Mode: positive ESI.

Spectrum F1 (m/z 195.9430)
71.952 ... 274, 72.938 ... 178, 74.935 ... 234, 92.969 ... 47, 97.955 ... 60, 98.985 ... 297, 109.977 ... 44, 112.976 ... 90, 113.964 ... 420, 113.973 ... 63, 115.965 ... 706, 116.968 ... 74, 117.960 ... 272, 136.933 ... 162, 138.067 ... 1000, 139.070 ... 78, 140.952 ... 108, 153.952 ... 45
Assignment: Likely inorganic or metal-containing ion. Confidence 0.80. It comes off at 697 s.

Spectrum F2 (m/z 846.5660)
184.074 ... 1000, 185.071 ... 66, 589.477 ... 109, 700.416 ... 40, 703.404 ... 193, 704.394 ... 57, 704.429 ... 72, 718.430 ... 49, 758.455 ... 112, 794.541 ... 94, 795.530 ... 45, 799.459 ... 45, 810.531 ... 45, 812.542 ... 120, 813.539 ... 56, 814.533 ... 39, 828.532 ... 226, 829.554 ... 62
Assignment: Fragments: 704.429 C39H63NO8P+, 704.394 C38H59NO9P+, 589.477 C37H66O3P+, 184.074 C5H15NO4P+. A weak lead: PC 40:8;O, C48H80NO9P, [M+H]+. Confidence 0.57. It comes off at 536 s.

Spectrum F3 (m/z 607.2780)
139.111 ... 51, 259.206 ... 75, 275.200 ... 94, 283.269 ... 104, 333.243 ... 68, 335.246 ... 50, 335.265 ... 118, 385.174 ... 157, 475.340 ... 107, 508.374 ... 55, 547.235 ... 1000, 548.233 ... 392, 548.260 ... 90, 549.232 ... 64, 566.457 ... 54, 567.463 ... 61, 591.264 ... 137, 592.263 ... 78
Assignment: Likely siloxane background ion. A better scan would help confirm this. Confidence 0.93. It comes off at 560 s.

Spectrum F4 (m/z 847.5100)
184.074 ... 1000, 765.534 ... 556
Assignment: Likely siloxane background ion. A better scan would help confirm this. Confidence 0.93. It comes off at 577 s.

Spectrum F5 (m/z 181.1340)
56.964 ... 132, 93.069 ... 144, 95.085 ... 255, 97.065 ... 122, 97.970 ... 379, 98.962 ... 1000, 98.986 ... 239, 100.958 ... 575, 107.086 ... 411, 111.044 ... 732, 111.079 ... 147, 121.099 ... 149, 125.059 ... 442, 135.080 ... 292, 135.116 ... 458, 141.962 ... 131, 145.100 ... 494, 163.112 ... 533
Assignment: Best ion formula, uncertain: C10H17N2O+. Another ion of the same compound would help confirm this. Some main peaks are unassigned, so the spectrum may be mixed. It comes off at 317 s.

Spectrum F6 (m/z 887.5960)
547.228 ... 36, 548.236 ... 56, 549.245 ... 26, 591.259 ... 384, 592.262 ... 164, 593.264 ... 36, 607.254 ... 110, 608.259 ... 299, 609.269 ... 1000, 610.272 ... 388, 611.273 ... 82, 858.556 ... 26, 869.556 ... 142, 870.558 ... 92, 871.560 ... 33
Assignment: Likely siloxane background ion. A better scan would help confirm this. Confidence 0.93. It comes off at 685 s.

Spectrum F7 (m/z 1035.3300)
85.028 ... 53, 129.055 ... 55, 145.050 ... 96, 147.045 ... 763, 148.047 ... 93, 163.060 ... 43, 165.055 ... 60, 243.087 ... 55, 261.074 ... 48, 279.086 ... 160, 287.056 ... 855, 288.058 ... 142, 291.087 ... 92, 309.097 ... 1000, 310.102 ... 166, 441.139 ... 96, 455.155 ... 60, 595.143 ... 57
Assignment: Fragments: 309.097 C15H17O7+, 287.056 C15H11O6+, 279.086 C14H15O6+, 147.045 C9H7O2+. Best ion formula, uncertain: C48H59O25+. Confidence 0.65. It comes off at 225 s.

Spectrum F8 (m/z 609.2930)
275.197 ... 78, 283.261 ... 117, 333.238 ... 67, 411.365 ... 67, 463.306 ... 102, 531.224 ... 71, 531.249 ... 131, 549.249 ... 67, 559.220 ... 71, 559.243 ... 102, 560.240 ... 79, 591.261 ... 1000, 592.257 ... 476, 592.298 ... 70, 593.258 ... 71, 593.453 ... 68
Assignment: Likely siloxane background ion. A better scan would help confirm this. Confidence 0.90. It comes off at 570 s.

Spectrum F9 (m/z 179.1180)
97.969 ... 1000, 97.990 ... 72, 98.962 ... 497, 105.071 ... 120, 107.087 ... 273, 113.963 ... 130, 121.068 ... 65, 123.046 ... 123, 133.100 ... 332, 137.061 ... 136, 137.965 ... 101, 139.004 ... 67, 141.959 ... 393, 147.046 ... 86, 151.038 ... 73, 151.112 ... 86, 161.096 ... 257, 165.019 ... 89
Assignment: Best ion formula, uncertain: C10H15N2O+. Some main peaks are unassigned, so the spectrum may be mixed. It comes off at 200 s.

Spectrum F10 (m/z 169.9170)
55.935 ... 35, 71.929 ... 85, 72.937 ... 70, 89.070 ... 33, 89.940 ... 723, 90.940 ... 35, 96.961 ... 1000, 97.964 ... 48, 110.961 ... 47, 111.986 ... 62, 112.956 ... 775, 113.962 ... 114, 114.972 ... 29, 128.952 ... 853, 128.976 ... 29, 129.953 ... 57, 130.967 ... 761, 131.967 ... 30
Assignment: Likely inorganic or metal-containing ion. Confidence 0.80. It comes off at 718 s.

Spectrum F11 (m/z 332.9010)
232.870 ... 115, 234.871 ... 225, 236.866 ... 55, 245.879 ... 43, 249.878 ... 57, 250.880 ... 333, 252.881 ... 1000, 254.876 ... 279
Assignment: Likely inorganic or metal-containing ion. Confidence 0.80. It comes off at 698 s.

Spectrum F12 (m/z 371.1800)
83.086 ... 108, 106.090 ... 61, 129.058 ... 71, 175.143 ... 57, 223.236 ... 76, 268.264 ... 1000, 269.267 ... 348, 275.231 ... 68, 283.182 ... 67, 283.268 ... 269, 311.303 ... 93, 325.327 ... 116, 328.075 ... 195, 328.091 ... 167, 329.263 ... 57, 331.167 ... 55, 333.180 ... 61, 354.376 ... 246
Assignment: Likely siloxane background ion. A better scan would help confirm this. Confidence 0.93. It comes off at 510 s.

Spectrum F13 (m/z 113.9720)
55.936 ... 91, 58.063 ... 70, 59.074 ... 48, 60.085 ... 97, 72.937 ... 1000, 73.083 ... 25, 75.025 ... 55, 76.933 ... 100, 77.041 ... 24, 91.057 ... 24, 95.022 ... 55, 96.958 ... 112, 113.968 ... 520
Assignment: Likely inorganic or metal-containing ion. Confidence 0.80. It comes off at 754 s.

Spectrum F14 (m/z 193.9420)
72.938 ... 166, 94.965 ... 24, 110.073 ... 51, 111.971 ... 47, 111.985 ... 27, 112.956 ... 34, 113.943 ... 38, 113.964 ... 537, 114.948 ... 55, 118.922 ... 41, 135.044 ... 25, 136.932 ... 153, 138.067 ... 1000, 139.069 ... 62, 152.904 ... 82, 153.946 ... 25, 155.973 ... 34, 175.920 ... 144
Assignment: Likely inorganic or metal-containing ion. Confidence 0.80. It comes off at 717 s.

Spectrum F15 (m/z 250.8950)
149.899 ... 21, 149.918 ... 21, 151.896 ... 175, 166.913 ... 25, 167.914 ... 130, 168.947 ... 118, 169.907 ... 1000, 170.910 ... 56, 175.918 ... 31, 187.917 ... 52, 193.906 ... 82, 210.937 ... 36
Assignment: Likely inorganic or metal-containing ion. Confidence 0.80. It comes off at 704 s.

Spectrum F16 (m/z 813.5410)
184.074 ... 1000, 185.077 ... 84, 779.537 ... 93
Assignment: Likely siloxane background ion. A better scan would help confirm this. Confidence 0.93. It comes off at 610 s.

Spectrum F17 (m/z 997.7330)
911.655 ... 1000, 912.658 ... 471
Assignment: Likely siloxane background ion. A better scan would help confirm this. Confidence 0.93. It comes off at 690 s.

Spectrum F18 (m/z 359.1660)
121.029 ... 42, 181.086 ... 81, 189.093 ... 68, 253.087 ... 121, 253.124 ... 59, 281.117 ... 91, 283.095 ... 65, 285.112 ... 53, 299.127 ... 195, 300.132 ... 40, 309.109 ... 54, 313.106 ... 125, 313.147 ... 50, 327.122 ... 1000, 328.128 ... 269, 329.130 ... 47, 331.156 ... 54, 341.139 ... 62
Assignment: Likely metal adduct ion. Confidence 0.54. It comes off at 236 s.

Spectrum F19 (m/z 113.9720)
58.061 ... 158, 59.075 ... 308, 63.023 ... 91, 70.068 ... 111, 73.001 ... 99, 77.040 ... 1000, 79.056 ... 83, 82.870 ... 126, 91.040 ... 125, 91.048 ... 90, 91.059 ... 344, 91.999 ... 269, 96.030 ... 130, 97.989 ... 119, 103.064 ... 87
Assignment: Likely inorganic or metal-containing ion. A better scan would help confirm this. Confidence 0.78. It comes off at 257 s.

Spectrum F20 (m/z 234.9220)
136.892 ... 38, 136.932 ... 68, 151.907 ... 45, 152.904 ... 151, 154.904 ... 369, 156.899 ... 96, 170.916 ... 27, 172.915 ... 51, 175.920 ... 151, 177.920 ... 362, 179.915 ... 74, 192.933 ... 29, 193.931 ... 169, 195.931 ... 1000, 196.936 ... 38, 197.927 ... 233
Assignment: Likely inorganic or metal-containing ion. Confidence 0.80. It comes off at 697 s.

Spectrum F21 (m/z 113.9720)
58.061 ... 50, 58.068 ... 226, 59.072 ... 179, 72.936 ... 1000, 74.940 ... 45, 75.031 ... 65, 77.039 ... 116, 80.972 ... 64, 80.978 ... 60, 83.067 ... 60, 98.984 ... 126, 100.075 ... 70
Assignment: Likely inorganic or metal-containing ion. Confidence 0.80. It comes off at 718 s.

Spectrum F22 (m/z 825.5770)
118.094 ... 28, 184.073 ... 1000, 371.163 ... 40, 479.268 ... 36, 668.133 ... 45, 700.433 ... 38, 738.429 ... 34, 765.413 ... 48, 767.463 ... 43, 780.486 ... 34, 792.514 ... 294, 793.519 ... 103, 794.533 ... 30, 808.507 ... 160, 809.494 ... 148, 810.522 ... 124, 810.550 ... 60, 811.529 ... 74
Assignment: Likely formula C45H78NO9P ([M+NH4]+, ion C45H82N2O9P+). Confidence 0.74. It comes off at 515 s.

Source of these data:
Source: Camellia sinensis
Material: green tea
Study: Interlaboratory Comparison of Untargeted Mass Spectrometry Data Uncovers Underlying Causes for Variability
